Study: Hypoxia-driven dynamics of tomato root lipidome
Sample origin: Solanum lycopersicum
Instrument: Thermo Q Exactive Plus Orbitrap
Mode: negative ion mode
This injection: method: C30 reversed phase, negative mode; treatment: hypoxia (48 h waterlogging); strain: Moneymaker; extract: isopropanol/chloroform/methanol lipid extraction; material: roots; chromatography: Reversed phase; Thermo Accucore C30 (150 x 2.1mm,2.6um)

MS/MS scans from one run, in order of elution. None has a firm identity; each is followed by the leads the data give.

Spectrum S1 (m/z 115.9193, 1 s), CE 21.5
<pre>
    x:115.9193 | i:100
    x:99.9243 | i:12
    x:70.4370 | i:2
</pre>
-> Likely inorganic or metal-containing ion. A better scan would help confirm this. (p = 0.78)

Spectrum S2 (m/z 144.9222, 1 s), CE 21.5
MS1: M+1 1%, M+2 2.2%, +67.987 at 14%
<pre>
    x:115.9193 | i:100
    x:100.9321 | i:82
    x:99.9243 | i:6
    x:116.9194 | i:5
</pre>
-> Likely inorganic or metal-containing ion. (p = 0.80)

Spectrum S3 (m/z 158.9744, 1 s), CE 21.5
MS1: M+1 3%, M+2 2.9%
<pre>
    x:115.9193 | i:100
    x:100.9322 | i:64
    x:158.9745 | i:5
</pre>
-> Likely inorganic or metal-containing ion. (p = 0.80)

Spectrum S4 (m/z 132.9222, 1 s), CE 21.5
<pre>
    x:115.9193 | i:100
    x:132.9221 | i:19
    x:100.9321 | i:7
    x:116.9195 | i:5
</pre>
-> Likely inorganic or metal-containing ion. A better scan would help confirm this. (p = 0.78)

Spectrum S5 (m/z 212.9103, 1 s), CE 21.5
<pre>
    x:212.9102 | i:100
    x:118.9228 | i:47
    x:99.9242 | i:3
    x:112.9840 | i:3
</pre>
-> Likely inorganic or metal-containing ion. (p = 0.80)

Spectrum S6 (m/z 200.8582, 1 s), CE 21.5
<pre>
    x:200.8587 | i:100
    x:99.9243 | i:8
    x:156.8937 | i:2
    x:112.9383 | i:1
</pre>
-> Likely inorganic or metal-containing ion. A better scan would help confirm this. (p = 0.78)

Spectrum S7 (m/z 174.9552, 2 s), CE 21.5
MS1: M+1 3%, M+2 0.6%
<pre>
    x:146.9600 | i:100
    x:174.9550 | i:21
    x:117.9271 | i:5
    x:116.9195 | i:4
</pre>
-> Likely inorganic or metal-containing ion. (p = 0.80)

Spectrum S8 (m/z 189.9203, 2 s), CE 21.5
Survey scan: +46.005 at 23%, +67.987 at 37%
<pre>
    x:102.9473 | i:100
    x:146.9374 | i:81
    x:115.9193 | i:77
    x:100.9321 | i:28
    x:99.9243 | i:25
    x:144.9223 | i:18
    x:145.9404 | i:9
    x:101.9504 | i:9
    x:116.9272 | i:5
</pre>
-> Likely inorganic or metal-containing ion. (p = 0.80)

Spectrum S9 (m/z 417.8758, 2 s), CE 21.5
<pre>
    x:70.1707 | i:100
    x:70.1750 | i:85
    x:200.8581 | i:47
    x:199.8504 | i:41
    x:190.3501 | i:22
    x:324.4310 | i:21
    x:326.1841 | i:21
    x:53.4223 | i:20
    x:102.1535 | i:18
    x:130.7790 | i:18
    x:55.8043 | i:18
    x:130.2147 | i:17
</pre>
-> Likely inorganic or metal-containing ion. A better scan would help confirm this. (p = 0.78)

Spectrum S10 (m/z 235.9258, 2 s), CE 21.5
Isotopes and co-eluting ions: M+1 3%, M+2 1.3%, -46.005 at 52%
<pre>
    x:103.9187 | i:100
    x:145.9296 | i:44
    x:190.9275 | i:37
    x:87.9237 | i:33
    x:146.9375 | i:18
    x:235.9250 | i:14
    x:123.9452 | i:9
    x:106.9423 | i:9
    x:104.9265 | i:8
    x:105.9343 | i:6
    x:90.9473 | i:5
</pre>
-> Likely inorganic or metal-containing ion. (p = 0.80)

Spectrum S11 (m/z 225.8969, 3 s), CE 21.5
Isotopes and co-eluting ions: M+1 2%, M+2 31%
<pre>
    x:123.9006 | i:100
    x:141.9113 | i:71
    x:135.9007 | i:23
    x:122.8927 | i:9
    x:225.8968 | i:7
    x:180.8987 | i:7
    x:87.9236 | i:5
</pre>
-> Likely inorganic or metal-containing ion. (p = 0.80)

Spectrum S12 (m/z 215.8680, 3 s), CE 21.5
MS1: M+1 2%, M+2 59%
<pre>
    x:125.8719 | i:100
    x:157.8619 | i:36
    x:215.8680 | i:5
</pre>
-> Likely inorganic or metal-containing ion. (p = 0.80)

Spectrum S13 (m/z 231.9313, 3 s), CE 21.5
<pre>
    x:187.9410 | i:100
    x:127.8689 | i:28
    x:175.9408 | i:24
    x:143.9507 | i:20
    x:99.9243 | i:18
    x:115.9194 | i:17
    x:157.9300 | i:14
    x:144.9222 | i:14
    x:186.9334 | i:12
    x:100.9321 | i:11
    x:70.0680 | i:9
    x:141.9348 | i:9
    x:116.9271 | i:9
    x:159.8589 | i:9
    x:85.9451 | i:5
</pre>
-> Likely inorganic or metal-containing ion. (p = 0.80)

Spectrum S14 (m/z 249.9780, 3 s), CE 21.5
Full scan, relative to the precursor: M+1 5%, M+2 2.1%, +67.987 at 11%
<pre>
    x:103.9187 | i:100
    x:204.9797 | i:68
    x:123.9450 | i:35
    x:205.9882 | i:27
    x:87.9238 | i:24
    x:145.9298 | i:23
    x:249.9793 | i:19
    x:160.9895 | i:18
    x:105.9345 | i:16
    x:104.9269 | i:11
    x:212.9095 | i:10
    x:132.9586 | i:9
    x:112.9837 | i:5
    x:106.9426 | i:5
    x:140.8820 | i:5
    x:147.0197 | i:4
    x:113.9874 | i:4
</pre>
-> Likely inorganic or metal-containing ion. (p = 0.80)

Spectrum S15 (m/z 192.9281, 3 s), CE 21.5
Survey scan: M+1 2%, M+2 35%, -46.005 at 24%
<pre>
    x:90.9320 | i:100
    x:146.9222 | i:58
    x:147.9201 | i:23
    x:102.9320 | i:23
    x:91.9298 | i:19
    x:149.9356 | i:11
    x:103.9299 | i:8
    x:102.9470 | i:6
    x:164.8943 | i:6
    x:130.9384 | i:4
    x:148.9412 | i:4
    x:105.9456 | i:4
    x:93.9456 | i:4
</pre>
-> Likely inorganic or metal-containing ion. (p = 0.80)

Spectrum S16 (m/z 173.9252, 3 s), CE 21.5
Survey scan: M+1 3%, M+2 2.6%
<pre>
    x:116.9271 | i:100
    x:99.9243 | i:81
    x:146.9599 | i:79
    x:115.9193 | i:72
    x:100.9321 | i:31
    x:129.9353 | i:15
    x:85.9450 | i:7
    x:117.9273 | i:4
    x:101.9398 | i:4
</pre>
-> Likely inorganic or metal-containing ion. (p = 0.80)
